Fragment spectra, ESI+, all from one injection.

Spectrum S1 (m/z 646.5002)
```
(67.0542 7) [C5H7+]
(69.0699 14) [C5H9+]
(81.0696 10) [C6H9+]
(83.0855 7) [C6H11+]
(95.0854 10) [C7H11+]
(107.0854 7) [C8H11+]
(109.1008 11) [C8H13+]
(133.1011 6) [C10H13+]
(190.0625 24)
(215.1273 7) [C11H19O4+]
(225.1110 11) [C12H17O4+]
(229.1564 6) [C14H22NaO+]
(262.2526 8) [C18H32N+]
(307.1512 11) [C15H24NaO5+]
(308.1547 7)
(309.2797 9)
(333.2411 7) [C21H33O3+]
(337.2732 6) [C21H37O3+]
(348.2494 7) [C19H35NNaO3+]
(366.2615 9) [C19H37NNaO4+]
(369.2033 9)
(457.2542 16)
(476.3330 19) [C26H47NNaO5+]
(507.3834 5)
(606.4114 49)
(628.4900 109) [C37H67NNaO5+ (H2O lost)]
(629.4897 28)
(646.5007 999) [C37H69NNaO6+ precursor]
```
Tentative composition C37H69NNaO6+. (p = 0.83). Observed at 543 s.

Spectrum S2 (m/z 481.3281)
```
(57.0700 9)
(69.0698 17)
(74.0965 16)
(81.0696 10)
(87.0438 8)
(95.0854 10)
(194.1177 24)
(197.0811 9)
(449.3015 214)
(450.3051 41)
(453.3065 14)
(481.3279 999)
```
Losses from the precursor: CH4O to 449.3015. Low-mass fragments fit 74.0965 C4H12N+, 69.0698 C5H9+. Observed at 552 s.

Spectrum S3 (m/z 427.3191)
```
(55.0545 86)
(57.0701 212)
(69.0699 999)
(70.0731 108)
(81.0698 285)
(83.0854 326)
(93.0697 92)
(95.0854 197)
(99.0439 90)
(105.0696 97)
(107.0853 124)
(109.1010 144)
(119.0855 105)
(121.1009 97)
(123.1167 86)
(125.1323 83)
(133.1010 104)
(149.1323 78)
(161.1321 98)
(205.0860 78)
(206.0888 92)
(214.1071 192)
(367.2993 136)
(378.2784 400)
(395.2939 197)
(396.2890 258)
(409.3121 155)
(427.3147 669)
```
Losses from the precursor: CH4O to 395.2939, C2H4O2 to 367.2993. Low-mass fragments fit 161.1321 C12H17+, 149.1323 C11H17+, 133.1010 C10H13+, 125.1323 C9H17+, 123.1167 C9H15+, 121.1009 C9H13+, 119.0855 C9H11+, 109.1010 C8H13+, 107.0853 C8H11+, 105.0696 C8H9+, 99.0439 C5H7O2+, 95.0854 C7H11+, 93.0697 C7H9+, 83.0854 C6H11+, 81.0698 C6H9+, 69.0699 C5H9+, 57.0701 C4H9+, 55.0545 C4H7+. Observed at 553 s.

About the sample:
Sample origin: Alternaria
Acquired on: Q Exactive
Method: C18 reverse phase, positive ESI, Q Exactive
Extract: ethyl acetate
Material: fungal culture extract
Time: 3 weeks
Project: Chemical and Genetic Fungal Diversity
